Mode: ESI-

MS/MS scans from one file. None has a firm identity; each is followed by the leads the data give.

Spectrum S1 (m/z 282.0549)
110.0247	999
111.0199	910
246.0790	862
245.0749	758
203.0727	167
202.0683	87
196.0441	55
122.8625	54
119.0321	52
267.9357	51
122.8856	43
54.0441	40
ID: Losses from the precursor: HCl to 246.0790. Fragments with one fitting formula: 111.0199 C4H3N2O2-, 110.0247 C5H4NO2-.

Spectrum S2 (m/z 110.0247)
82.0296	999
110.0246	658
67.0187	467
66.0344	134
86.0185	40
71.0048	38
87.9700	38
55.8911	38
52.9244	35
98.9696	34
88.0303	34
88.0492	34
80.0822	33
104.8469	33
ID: Tentative formulas, best first: C5H4NO2- 0.93. The first would be C5H5NO2 as [M-H]-. Under C5H4NO2-: fragments: 82.0296 C4H4NO-, 67.0187 C4H3O-, 66.0344 C4H4N-. Losses from the precursor: CO to 82.0296, HNCO to 67.0187, CO2 to 66.0344.

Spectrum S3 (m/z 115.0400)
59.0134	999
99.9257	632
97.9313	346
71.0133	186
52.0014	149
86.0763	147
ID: Ion C5H7O3-, likely [M-H]- of C5H8O3; structure open.

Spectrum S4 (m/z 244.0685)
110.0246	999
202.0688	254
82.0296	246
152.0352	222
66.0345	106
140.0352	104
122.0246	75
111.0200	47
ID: Fragments with one fitting formula: 140.0352 C6H6NO3-, 110.0246 C5H4NO2-, 82.0296 C4H4NO-, 66.0345 C4H4N-.

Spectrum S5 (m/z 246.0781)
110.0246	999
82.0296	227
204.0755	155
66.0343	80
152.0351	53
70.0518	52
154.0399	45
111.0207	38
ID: Fragments with one fitting formula: 110.0246 C5H4NO2-, 82.0296 C4H4NO-.

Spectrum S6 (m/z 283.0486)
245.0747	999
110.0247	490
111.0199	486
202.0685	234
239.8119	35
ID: Fragments with one fitting formula: 111.0199 C4H3N2O2-, 110.0247 C5H4NO2-.

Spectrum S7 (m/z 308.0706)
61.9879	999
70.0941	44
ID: Ion formula probably C13H14N3O4S-. Estimated probability 0.54.

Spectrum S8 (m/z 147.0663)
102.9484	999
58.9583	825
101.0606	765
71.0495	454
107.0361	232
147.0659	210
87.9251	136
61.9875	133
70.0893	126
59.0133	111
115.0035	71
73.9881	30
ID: Ion formula probably C6H11O4-. This spectrum alone may not be enough to confirm it. Much of the strong signal is not assigned to this ion.

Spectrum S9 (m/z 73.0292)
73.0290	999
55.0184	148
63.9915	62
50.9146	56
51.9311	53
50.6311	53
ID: Ion formula probably C3H5O2-.

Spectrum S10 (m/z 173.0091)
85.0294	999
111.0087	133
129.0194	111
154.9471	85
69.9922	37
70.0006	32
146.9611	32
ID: [M-H]- of C6H6O6, probably Aconitic acid, O=C(O)C=C(CC(=O)O)C(=O)O. Likely class: Carboxylic acids and derivatives. Estimated probability 0.86.
Structure candidates for C6H6O6 [M-H]-, most likely first: Aconitic acid, O=C(O)C=C(CC(=O)O)C(=O)O: 0.86; other: 0.14
Peak formulas, by exact mass: 85.0294 = C4H5O2- (loss of C2O4); 111.0087 = C5H3O3- (loss of CH2O3); 129.0194 = C5H5O4- (loss of CO2)

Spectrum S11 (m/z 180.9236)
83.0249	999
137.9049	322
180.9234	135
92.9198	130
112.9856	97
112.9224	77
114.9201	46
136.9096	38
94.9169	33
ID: Likely inorganic or metal-containing ion. Estimated probability 0.65.

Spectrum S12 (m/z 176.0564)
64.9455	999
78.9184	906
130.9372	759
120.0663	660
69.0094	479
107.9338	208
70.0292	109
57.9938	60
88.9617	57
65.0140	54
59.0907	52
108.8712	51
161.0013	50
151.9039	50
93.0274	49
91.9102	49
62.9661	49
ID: Ion formula probably C6H10NO5-. Much of the strong signal is not assigned to this ion.

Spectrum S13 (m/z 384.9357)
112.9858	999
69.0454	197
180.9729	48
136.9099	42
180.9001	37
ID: Reads as salt cluster ion (C6O6F9Na2-). Estimated probability 0.94.

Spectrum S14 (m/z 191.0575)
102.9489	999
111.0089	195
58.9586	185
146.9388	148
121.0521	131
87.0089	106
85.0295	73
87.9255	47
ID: Fragments with one fitting formula: 121.0521 C5H5N4-, 87.0089 C3H3O3-, 85.0295 C4H5O2-.

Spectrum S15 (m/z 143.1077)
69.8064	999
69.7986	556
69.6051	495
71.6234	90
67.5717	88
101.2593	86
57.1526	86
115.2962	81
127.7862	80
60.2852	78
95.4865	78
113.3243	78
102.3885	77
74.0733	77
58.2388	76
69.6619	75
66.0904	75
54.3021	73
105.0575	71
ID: The ion is C8H15O2-. Much of the strong signal is not assigned to this ion.

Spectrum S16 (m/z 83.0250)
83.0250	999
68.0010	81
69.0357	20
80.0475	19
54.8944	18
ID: Ion C3H3N2O-, likely [M-H]- of C3H4N2O; structure open. Estimated probability 0.85.
Structure candidates for C3H4N2O [M-H]-, most likely first: Cyanoacetamide, N#CCC(N)=O: 0.11; other: 0.89
Peak formulas, by exact mass: 68.0010 = C2N2O-•; 83.0250 = precursor

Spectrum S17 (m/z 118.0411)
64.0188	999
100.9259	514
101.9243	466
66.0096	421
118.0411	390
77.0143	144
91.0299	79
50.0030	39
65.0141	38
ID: Ion C6H4N3-, likely [M-H]- of C6H5N3; structure open. Estimated probability 0.88.
Peak formulas, by exact mass: 64.0188 = C4H2N- (loss of C2H2N2); 77.0143 = C4HN2- (loss of C2H3N); 91.0299 = C5H3N2- (loss of HCN); 118.0411 = precursor

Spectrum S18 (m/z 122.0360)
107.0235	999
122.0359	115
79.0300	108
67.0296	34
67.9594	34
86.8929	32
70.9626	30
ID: Ion C5H4N3O-, likely [M-H]- of C5H5N3O; structure open. Much of the strong signal is not assigned to this ion.

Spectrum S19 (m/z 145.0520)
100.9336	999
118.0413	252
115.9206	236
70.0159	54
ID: Losses from the precursor: HCN to 118.0413. Fragments with one fitting formula: 118.0413 C6H4N3-.
